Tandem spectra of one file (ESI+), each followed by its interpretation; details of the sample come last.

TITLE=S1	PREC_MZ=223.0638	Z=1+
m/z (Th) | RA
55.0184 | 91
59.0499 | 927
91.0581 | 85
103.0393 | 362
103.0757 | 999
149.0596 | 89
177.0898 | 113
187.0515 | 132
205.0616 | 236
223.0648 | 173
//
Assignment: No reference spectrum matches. No confident formula. By mass alone: 103.0757 C5H11O2+, 103.0393 C4H7O3+, 55.0184 C3H3O+. RT = 2.2 min

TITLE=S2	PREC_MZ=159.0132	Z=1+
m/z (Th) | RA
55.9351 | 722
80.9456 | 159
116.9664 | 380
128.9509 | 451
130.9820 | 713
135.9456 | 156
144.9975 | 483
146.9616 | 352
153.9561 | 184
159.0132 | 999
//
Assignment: Likely inorganic or metal-containing ion. Estimated probability 0.80. RT = 0.8 min

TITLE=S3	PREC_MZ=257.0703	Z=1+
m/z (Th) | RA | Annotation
109.0646 | 57 | C7H9O+
137.0585 | 139 | C6H7N3O+•
151.0381 | 54 | 
155.0690 | 132 | C6H9N3O2+•
181.0721 | 175 | C7H9N4O2+ (*n1cnc2c1c(=O)n(C)c(=O)n2C)
193.0723 | 323 | C8H9N4O2+ (*Cn1cnc2c1c(=O)n(C)c(=O)n2C)
194.0798 | 999 | C8H10N4O2+•
211.0815 | 152 | 
226.0699 | 359 | 
227.0593 | 63 | C8H11N4O2S+
//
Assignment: Likely 1,3-dimethyl-7-(methylsulfinylmethyl)purine-2,6-dione, Cn1c(=O)c2c(ncn2C[S+](C)[O-])n(C)c1=O (C9H12N4O3S, [M+H]+). Estimated probability 0.73. RT = 2.0 min.
Candidates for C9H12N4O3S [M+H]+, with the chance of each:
1,3-dimethyl-7-(methylsulfinylmethyl)purine-2,6-dione, Cn1c(=O)c2c(ncn2C[S+](C)[O-])n(C)c1=O (0.73)
none of these (0.27)

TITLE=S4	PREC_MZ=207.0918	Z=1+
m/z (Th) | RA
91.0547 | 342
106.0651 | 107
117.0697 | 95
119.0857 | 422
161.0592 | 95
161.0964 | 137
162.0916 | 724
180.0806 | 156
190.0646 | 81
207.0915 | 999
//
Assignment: Ion C14H11N2+, likely [M+H]+ of C14H10N2; structure open. RT = 2.6 min

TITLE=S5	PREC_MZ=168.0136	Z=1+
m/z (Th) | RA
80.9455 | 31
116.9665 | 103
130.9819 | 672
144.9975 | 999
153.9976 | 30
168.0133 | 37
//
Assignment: Likely inorganic or metal-containing ion. This scan alone may not settle the call. Estimated probability 0.78. RT = 0.9 min

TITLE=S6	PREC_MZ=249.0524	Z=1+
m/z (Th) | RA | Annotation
55.0186 | 375 | C3H3O+
102.9943 | 119 | 
131.0254 | 147 | 
131.0856 | 62 | 
159.0210 | 370 | C6H8O3P+
177.0309 | 208 | C6H10O4P+
213.0307 | 482 | C9H10O4P+
220.9419 | 167 | 
231.0427 | 287 | C9H12O5P+
249.0524 | 999 | precursor
//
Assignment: Ion formula probably C9H14O6P+. Estimated probability 0.79. RT = 1.5 min.
Candidates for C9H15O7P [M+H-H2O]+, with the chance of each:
3-[bis(2-carboxyethyl)phosphoryl]propanoic acid, O=C(O)CCP(=O)(CCC(=O)O)CCC(=O)O (0.30)
none of these (0.70)

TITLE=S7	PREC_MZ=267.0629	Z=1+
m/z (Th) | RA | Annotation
55.0185 | 205 | C3H3O+
102.9950 | 73 | 
131.0258 | 120 | 
159.0209 | 260 | C6H8O3P+
177.0309 | 105 | C6H10O4P+
213.0311 | 295 | C9H10O4P+
231.0423 | 243 | C9H12O5P+
249.0229 | 49 | 
249.0524 | 999 | C9H14O6P+
267.0637 | 48 | precursor
//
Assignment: Tentatively 3-[bis(2-carboxyethyl)phosphoryl]propanoic acid, O=C(O)CCP(=O)(CCC(=O)O)CCC(=O)O (C9H15O7P, [M+H]+). Likely class: Carboxylic acids and derivatives. Estimated probability 0.55. RT = 0.8 min.
Candidates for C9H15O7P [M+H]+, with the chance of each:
3-[bis(2-carboxyethyl)phosphoryl]propanoic acid, O=C(O)CCP(=O)(CCC(=O)O)CCC(=O)O (0.55)
none of these (0.45)

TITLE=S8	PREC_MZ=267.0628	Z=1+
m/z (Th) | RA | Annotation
55.0186 | 168 | C3H3O+
107.0496 | 106 | C7H7O+
131.0250 | 87 | 
132.1018 | 90 | 
135.0810 | 103 | C9H11O+
136.0841 | 154 | 
159.0205 | 167 | C6H8O3P+
213.0312 | 237 | C9H10O4P+
231.0414 | 187 | C9H12O5P+
249.0520 | 999 | C9H14O6P+
//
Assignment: Tentatively 3-[bis(2-carboxyethyl)phosphoryl]propanoic acid, O=C(O)CCP(=O)(CCC(=O)O)CCC(=O)O (C9H15O7P, [M+H]+). Estimated probability 0.53. RT = 1.8 min.
Candidates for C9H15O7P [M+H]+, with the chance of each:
3-[bis(2-carboxyethyl)phosphoryl]propanoic acid, O=C(O)CCP(=O)(CCC(=O)O)CCC(=O)O (0.53)
none of these (0.47)

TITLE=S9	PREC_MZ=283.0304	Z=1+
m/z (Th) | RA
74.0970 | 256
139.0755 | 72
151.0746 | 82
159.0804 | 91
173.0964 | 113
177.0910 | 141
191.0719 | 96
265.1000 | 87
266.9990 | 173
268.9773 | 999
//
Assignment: Likely inorganic or metal-containing ion. This scan alone may not settle the call. Estimated probability 0.78. RT = 2.7 min

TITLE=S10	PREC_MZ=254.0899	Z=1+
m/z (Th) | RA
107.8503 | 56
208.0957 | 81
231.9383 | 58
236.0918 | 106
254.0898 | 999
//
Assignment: The ion is C12H13N3NaO2+. This ion alone may not settle the call. RT = 2.5 min

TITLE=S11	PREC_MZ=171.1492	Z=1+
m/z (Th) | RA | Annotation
55.0549 | 144 | C4H7+
68.9977 | 31 | 
72.0450 | 991 | C3H6NO+
83.0861 | 253 | C6H11+
89.0714 | 999 | C3H9N2O+
128.0622 | 63 | 
129.0183 | 40 | 
143.0858 | 86 | 
148.9764 | 41 | 
171.1492 | 891 | precursor
//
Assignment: Ion C9H19N2O+, likely [M+H]+ of C9H18N2O; structure open. Estimated probability 0.89. RT = 2.6 min.
Candidates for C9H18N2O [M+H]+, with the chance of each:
3-Cyclohexyl-1,1-dimethylurea, CN(C)C(=O)NC1CCCCC1 (0.23)
none of these (0.77)

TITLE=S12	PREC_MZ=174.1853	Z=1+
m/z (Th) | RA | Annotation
57.0706 | 48 | C4H9+
100.1124 | 60 | C6H14N+
118.0653 | 49 | 
118.1230 | 147 | C6H16NO+
132.0807 | 154 | 
145.0894 | 32 | 
156.1741 | 28 | C10H22N+
158.0969 | 27 | 
159.1037 | 29 | 
174.1852 | 999 | precursor
//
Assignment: Ion C10H24NO+, likely [M+H]+ of C10H23NO; structure open. Likely class: Organonitrogen compounds. Estimated probability 0.99. RT = 1.9 min.
Candidates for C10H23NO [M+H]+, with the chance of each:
2-(dibutylamino)ethanol, CCCCN(CCO)CCCC (0.30)
2-[bis(2-methylpropyl)amino]ethanol, CC(C)CN(CCO)CC(C)C (0.12)
none of these (0.58)

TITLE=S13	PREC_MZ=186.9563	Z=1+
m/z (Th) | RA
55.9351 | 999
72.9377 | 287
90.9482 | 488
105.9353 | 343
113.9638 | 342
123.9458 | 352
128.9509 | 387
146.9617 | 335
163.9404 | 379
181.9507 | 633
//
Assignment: Likely inorganic or metal-containing ion. Estimated probability 0.80. RT = 1.8 min

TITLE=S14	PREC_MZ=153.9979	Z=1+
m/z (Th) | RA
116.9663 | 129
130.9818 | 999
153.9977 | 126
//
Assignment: Likely inorganic or metal-containing ion. Estimated probability 0.80. RT = 1.0 min

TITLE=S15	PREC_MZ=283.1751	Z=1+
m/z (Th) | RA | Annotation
89.0602 | 999 | C4H9O2+ (*CCOCCO)
133.0861 | 244 | C6H13O3+ (*CCOCCOCCO)
268.9774 | 75 | 
//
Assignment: Likely Hexaethylene glycol, OCCOCCOCCOCCOCCOCCO (C12H26O7, [M+H]+). Estimated probability 0.82. RT = 2.2 min.
Candidates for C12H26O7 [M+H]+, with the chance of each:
Hexaethylene glycol, OCCOCCOCCOCCOCCOCCO (0.82)
none of these (0.18)

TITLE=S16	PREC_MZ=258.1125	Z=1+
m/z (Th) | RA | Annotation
108.0447 | 134 | C6H6NO+
137.0595 | 224 | C8H9O2+
180.9264 | 33 | 
243.0893 | 83 | C14H13NO3+•
243.1854 | 34 | 
258.1122 | 999 | precursor
//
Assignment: Ion C15H16NO3+, likely [M+H]+ of C15H15NO3; structure open. Estimated probability 0.84. RT = 1.9 min.
Candidates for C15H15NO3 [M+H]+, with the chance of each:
N-[(4-hydroxy-3-methoxyphenyl)methyl]benzamide, COc1cc(CNC(=O)c2ccccc2)ccc1O (0.28)
2-methoxy-6-[(2-methoxyphenyl)iminomethyl]phenol, COc1ccccc1N=Cc1cccc(OC)c1O (0.14)
2-[(2-hydroxy-5-methylphenyl)iminomethyl]-6-methoxyphenol, COc1cccc(C=Nc2cc(C)ccc2O)c1O (0.12)
none of these (0.46)

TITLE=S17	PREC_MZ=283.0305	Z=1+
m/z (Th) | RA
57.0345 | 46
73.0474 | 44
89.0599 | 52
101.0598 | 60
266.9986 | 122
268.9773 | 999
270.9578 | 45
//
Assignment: Likely inorganic or metal-containing ion. Estimated probability 0.80. RT = 1.5 min

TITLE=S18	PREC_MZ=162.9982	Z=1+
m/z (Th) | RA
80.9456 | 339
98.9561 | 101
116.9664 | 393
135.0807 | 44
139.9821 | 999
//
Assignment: Likely inorganic or metal-containing ion. Estimated probability 0.80. RT = 2.4 min

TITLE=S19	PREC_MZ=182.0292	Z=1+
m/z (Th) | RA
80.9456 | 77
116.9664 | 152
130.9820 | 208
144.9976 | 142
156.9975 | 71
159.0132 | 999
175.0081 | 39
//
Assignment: Likely inorganic or metal-containing ion. This scan alone may not settle the call. Estimated probability 0.78. RT = 0.8 min

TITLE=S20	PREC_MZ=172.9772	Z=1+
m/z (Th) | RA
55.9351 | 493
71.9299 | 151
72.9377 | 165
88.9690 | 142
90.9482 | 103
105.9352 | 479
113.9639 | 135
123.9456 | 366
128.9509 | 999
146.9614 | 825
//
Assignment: Likely inorganic or metal-containing ion. Estimated probability 0.80. RT = 0.7 min

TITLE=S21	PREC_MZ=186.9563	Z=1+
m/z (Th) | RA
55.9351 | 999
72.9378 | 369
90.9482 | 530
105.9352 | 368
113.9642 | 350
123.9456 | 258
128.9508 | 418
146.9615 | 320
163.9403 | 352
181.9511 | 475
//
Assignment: Likely inorganic or metal-containing ion. Estimated probability 0.80. RT = 1.0 min

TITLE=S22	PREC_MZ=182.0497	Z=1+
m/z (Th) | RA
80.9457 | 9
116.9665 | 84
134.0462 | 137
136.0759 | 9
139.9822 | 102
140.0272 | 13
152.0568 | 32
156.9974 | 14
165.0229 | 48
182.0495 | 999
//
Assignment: Tentatively 6-Methylthioguanine, CSc1nc(N)nc2[nH]cnc12 (C6H7N5S, [M+H]+). RT = 1.7 min

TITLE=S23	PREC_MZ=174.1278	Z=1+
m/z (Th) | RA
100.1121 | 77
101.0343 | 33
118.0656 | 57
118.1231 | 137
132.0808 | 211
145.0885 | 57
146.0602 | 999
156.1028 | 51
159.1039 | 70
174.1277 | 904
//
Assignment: The ion is C12H16N+. This scan alone may not settle the call. RT = 2.2 min

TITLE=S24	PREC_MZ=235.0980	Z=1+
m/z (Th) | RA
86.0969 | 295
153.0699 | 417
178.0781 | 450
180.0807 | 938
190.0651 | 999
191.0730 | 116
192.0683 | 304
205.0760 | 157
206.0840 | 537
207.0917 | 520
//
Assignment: Ion C14H11N4+, likely [M+H]+ of C14H10N4; structure open. RT = 2.6 min

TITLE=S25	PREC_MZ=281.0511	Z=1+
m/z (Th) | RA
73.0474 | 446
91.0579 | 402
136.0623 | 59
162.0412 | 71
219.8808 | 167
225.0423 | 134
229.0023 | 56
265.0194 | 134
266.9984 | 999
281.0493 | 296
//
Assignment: Likely siloxane background ion. Estimated probability 0.95. RT = 1.8 min

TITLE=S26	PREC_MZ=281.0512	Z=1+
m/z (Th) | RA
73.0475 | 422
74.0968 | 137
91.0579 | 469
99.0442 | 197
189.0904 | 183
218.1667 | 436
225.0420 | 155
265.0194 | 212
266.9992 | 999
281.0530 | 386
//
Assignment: Likely siloxane background ion. Estimated probability 0.95. RT = 2.3 min

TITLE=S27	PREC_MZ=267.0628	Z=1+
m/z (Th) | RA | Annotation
55.0185 | 201 | C3H3O+
73.0288 | 131 | C3H5O2+
89.0599 | 102 | C4H9O2+
131.0256 | 117 | 
159.0205 | 305 | C6H8O3P+
177.0306 | 100 | C6H10O4P+
179.0702 | 81 | 
213.0313 | 298 | C9H10O4P+
231.0411 | 161 | C9H12O5P+
249.0522 | 999 | C9H14O6P+
//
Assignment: Tentatively 3-[bis(2-carboxyethyl)phosphoryl]propanoic acid, O=C(O)CCP(=O)(CCC(=O)O)CCC(=O)O (C9H15O7P, [M+H]+). Likely class: Carboxylic acids and derivatives. Estimated probability 0.52. RT = 2.5 min.
Candidates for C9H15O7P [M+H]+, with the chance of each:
3-[bis(2-carboxyethyl)phosphoryl]propanoic acid, O=C(O)CCP(=O)(CCC(=O)O)CCC(=O)O (0.52)
none of these (0.48)

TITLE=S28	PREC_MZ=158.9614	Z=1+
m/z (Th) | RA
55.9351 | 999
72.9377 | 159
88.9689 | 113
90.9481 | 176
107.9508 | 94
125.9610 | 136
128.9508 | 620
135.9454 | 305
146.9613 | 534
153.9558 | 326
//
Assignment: Likely inorganic or metal-containing ion. Estimated probability 0.80. RT = 1.7 min

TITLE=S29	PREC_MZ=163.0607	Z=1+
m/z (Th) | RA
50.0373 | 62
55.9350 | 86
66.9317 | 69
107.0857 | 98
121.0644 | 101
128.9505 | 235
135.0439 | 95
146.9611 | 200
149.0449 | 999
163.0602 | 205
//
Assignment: Likely siloxane background ion. Estimated probability 0.95. RT = 0.7 min

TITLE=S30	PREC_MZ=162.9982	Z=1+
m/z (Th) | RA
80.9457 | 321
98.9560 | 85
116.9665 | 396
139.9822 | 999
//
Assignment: Likely inorganic or metal-containing ion. Estimated probability 0.80. RT = 1.1 min

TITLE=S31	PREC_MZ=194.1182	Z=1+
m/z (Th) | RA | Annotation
58.0658 | 265 | C3H8N+
107.0493 | 43 | C7H7O+
124.0506 | 73 | 
135.0441 | 800 | C8H7O2+
148.0751 | 35 | C9H10NO+
148.1114 | 49 | C10H14N+
149.0589 | 33 | 
176.0690 | 32 | 
176.1069 | 108 | C11H14NO+
194.1175 | 999 | precursor
//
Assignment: Ion C11H16NO2+, likely [M]+ of C11H16NO2; structure open. Estimated probability 0.85. RT = 0.6 min.
Candidates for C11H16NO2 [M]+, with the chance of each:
(4-carboxyphenyl)methyl-trimethylazanium, C[N+](C)(C)Cc1ccc(C(=O)O)cc1 (0.53)
(3-carboxyphenyl)methyl-trimethylazanium, C[N+](C)(C)Cc1cccc(C(=O)O)c1 (0.06)
none of these (0.41)

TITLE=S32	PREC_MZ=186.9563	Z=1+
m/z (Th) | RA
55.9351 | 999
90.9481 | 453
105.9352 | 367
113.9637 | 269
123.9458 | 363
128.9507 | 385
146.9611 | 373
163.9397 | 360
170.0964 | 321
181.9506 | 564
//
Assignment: Likely inorganic or metal-containing ion. Estimated probability 0.80. RT = 2.7 min

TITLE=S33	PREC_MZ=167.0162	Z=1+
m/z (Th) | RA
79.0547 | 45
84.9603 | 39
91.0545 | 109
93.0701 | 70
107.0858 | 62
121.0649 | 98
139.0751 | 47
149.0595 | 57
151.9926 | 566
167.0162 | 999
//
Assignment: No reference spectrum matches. Ranked ion formulas (unconfirmed): C8H7O2S+ 0.71. Assuming C8H7O2S+: fragments: 91.0545 C7H7+, 79.0547 C6H7+. RT = 1.9 min

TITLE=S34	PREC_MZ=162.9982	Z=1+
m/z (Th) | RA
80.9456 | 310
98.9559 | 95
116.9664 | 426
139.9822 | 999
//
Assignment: Likely inorganic or metal-containing ion. Estimated probability 0.80. RT = 1.4 min

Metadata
Source given for the study: environmental samples
MS platform: Q Exactive HF
Preparation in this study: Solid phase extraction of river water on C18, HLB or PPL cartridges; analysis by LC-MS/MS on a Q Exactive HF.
Extract: HLB solid phase extraction
Material: river water dissolved organic matter
Title: Optimization of Solid Phase Extraction for non-targeted LC-MS/MS analysis of river dissolved organic matter
